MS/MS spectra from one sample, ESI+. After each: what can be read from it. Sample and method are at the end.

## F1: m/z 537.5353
281.295, 0.29 C18H37N2+ | 282.279, 1.00 C18H36NO+ | 299.306, 0.23 C18H39N2O+ | 537.536, 0.09 C34H69N2O2+ (precursor)
-> [M+H]+ of C34H68N2O2; probably N-[2-(hexadecanoylamino)ethyl]hexadecanamide, CCCCCCCCCCCCCCCC(=O)NCCNC(=O)CCCCCCCCCCCCCCC or a near isomer. (p = 0.73). Retention 6.2 min.
Structure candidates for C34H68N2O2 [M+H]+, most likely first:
N-[2-(hexadecanoylamino)ethyl]hexadecanamide, CCCCCCCCCCCCCCCC(=O)NCCNC(=O)CCCCCCCCCCCCCCC: 0.73
2-hexyl-N-[2-(2-hexyldecanoylamino)ethyl]decanamide, CCCCCCCCC(CCCCCC)C(=O)NCCNC(=O)C(CCCCCC)CCCCCCCC: 0.04
not listed: 0.23

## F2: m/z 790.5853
85.101, 0.26 C6H13+ | 87.044, 0.16 C4H7O2+ | 89.060, 1.00 C4H9O2+ | 117.091, 0.17 C6H13O2+ | 133.086, 0.70 C6H13O3+ |
177.113, 0.20 C8H17O4+ | 184.074, 0.17
-> Ion C39H84NO14+, likely [M+NH4]+ of C39H80O14; structure open. A better scan would help confirm this. (p = 0.77). Retention 6.2 min.
Structure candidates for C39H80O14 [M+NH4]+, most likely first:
CCCCCCCCCCCCCOCCOCCOCCOCCOCCOCCOCCOCCOCCOCCOCCOCCOCCO: 0.32
CC(C)CCCCCCCCCCOCCOCCOCCOCCOCCOCCOCCOCCOCCOCCOCCOCCOCCO: 0.04
not listed: 0.64

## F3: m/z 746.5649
85.102, 0.25 C6H13+ | 87.044, 0.13 C4H7O2+ | 89.060, 1.00 C4H9O2+ | 117.091, 0.08 C6H13O2+ | 133.086, 0.60 C6H13O3+ |
177.112, 0.21 C8H17O4+ | 729.536, 0.09 C37H77O13+ | 746.562, 0.09 C37H80NO13+ (precursor)
-> Tentatively CCCCCCCCCCCCCOCCOCCOCCOCCOCCOCCOCCOCCOCCOCCOCCOCCO or a related isomer (C37H76O13, [M+NH4]+). (p = 0.50). Retention 6.2 min.
Structure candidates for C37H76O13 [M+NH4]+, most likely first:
CCCCCCCCCCCCCOCCOCCOCCOCCOCCOCCOCCOCCOCCOCCOCCOCCO: 0.37
CC(C)CCCCCCCCCCOCCOCCOCCOCCOCCOCCOCCOCCOCCOCCOCCOCCO: 0.04
not listed: 0.59

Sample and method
Acquired on: Q-Exactive
Run type: blank
Method: Q-Exactive LC-MS/MS
Data set: DOM Scripps Pier - 02162016
Repository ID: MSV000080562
